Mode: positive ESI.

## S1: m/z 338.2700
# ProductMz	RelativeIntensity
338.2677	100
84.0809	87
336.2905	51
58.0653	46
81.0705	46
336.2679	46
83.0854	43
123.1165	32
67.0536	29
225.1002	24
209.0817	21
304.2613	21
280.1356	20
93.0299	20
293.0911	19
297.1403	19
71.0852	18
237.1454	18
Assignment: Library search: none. No formula scored well. Fragments with one fitting formula: 123.1165 C9H15+, 84.0809 C5H10N+, 83.0854 C6H11+, 81.0705 C6H9+, 71.0852 C5H11+, 58.0653 C3H8N+. Commonly read as 84.0809 (lysine or pipecolate immonium), though other structures fit. It comes off at 1915 s.

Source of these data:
MS platform: maXis
Preparation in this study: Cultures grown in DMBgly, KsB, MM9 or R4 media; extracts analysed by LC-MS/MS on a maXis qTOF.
Sample metadata: run type: medium control; medium: MM9
Data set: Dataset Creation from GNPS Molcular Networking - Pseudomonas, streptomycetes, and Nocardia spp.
Keywords: paired omics, Pseudomonas, Nocardia, Streptomycetes
